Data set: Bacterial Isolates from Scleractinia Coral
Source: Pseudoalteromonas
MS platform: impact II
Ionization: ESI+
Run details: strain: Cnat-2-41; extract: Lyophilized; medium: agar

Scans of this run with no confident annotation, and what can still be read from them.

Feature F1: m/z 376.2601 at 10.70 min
[84.081,54] C5H10N+
[125.072,50] C6H9N2O+
[168.102,78] C9H14NO2+
[209.129,170] C11H17N2O2+
[275.175,88] C16H23N2O2+
[292.202,172] C16H26N3O2+ (loss of C5H8O)
[302.186,137] C17H24N3O2+ (loss of C4H10O)
[376.259,1000] C21H34N3O3+ (precursor)
Annotation?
[M+H]+ of C21H33N3O3; best candidate, uncertain: CC(C)(C)C(=O)Nc1cc(NC(=O)C(C)(C)C)cc(NC(=O)C(C)(C)C)c1. Likely class: Benzene and substituted derivatives. Estimated probability 0.70.
Possible structures for C21H33N3O3 [M+H]+ (probability): CC(C)(C)C(=O)Nc1cc(NC(=O)C(C)(C)C)cc(NC(=O)C(C)(C)C)c1 (0.70) | other (0.30)

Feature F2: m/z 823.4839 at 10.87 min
[271.226,792] C16H31O3+
[412.244,1000]
[823.482,109] C36H77N2O14P2+ (precursor)
Which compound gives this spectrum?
Tentatively the lipid LPE 13:0 (C18H38NO7P, [2M+H]+). Another ion of the same compound would help confirm this. Estimated probability 0.64.

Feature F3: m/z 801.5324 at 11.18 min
[84.081,156] C5H10N+
[102.092,100] C5H12NO+
[165.102,88] C9H13N2O+
[201.124,1000] C9H17N2O3+
[283.128,410] C13H19N2O5+
[301.139,660] C13H21N2O6+
[383.291,48]
[501.255,128] C22H37N4O9+
[799.515,122]
[801.531,474] C39H73N6O11+ (precursor)
Identity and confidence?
Ion formula probably C39H73N6O11+. Estimated probability 0.53.

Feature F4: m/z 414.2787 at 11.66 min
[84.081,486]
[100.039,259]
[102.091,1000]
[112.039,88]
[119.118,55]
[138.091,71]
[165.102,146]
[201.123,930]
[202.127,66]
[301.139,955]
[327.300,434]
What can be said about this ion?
Fragments with one fitting formula: 165.102 C9H13N2O+, 138.091 C8H12NO+, 119.118 C5H15N2O+, 112.039 C5H6NO2+, 102.091 C5H12NO+, 100.039 C4H6NO2+, 84.081 C5H10N+. Formula: undetermined. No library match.

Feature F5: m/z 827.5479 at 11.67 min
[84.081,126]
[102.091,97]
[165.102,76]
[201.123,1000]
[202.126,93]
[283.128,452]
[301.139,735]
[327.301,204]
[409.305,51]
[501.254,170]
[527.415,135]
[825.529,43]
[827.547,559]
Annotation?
Fragments with one fitting formula: 102.091 C5H12NO+, 84.081 C5H10N+. Formula: undetermined. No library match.

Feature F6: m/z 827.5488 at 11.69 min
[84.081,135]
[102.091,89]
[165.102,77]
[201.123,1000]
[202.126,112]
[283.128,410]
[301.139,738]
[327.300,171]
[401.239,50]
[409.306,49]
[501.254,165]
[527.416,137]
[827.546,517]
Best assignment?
Fragments with one fitting formula: 102.091 C5H12NO+, 84.081 C5H10N+. Formula: undetermined. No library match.

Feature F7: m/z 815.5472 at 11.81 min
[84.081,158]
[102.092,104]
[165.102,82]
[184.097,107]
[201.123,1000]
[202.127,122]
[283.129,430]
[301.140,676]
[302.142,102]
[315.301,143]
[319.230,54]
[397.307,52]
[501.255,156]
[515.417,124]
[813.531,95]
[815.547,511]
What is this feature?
Fragments with one fitting formula: 165.102 C9H13N2O+, 102.092 C5H12NO+, 84.081 C5H10N+. Formula: undetermined. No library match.

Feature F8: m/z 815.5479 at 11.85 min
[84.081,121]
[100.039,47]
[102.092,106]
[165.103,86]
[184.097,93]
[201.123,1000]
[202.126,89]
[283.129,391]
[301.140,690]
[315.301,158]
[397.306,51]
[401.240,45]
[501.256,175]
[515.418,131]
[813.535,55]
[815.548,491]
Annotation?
Fragments with one fitting formula: 165.103 C9H13N2O+, 102.092 C5H12NO+, 84.081 C5H10N+. Formula: undetermined. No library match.

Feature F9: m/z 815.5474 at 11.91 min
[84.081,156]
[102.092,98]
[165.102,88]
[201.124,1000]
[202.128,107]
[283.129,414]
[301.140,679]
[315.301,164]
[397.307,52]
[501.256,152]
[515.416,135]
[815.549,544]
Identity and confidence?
Fragments with one fitting formula: 165.102 C9H13N2O+, 102.092 C5H12NO+, 84.081 C5H10N+. Formula: undetermined. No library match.

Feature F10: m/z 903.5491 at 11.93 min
[216.063,47] C5H15NO6P+
[280.263,49] C18H34NO+
[311.258,727] C19H35O3+
[434.267,44] C21H41NO6P+
[452.277,1000] C21H43NO7P+
[903.546,128] C42H85N2O14P2+ (precursor)
Which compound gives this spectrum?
Ion formula probably C42H85N2O14P2+. Likely class: Glycerophospholipids. Estimated probability 0.82.

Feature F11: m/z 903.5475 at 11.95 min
[280.263,49] C18H34NO+
[311.258,695] C19H35O3+
[434.266,44] C21H41NO6P+
[452.276,1000] C21H43NO7P+
[903.544,123] C42H85N2O14P2+ (precursor)
What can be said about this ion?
Ion formula probably C42H85N2O14P2+. Likely class: Glycerophospholipids. Estimated probability 0.82.

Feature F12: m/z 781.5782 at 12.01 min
[86.097,62] C5H12N+
[168.102,446] C9H14NO2+
[185.129,351] C9H17N2O2+
[203.139,246] C9H19N2O3+
[267.134,393]
[285.145,468]
[296.296,269] C19H38NO+
[313.322,155] C19H41N2O+
[369.250,49]
[387.261,229] C18H35N4O5+
[395.328,305] C23H43N2O3+
[469.267,111] C22H37N4O7+
[497.443,130] C28H57N4O3+
[779.563,116]
[781.579,1000] C41H77N6O8+ (precursor)
Which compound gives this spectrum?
C41H77N6O8+; most likely C41H76N6O8 as [M+H]+. No structure assigned. Estimated probability 0.84.
Possible structures for C41H76N6O8 [M+H]+ (probability): CCCCCCCCCCCCCC(=O)NCCCCCNC(=O)CCC(=O)NCCCCCNC(=O)CCC(=O)NCCCCCNC(=O)CCC(=O)O (in silico) (0.20) | other (0.80)

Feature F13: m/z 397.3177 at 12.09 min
[70.065,151] C4H8N+
[81.070,33] C6H9+
[100.040,123] C4H6NO2+
[112.087,78] C5H10N3+
[116.070,193] C5H10NO2+
[158.092,178] C6H12N3O2+
[285.143,84]
[397.317,1000] C21H41N4O3+ (precursor)
Identity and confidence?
C21H41N4O3+; most likely C21H40N4O3 as [M+H]+. No structure assigned. Likely class: Carboxylic acids and derivatives. Estimated probability 0.84.

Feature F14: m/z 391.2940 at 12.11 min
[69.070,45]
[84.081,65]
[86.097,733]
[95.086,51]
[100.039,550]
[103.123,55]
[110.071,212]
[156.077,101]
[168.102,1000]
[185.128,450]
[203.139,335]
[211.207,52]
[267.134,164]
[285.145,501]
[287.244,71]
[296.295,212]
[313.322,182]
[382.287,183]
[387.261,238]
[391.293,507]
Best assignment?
Fragments with one fitting formula: 156.077 C6H10N3O2+, 110.071 C5H8N3+, 103.123 C5H15N2+, 100.039 C4H6NO2+, 95.086 C7H11+, 86.097 C5H12N+, 84.081 C5H10N+. Tentative formulas, best first: C23H39N2O3+ (score 0.09, explains 59%). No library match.

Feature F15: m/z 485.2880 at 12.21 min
[85.102,50] C6H13+
[98.984,162] H4O4P+
[155.010,134] C3H8O5P+
[313.273,1000] C19H37O3+
[449.267,71] C22H42O7P+ (loss of 2 H2O)
What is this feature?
Tentatively the lipid LPG 16:0 (C22H45O9P, [M+H]+). Estimated probability 0.69.
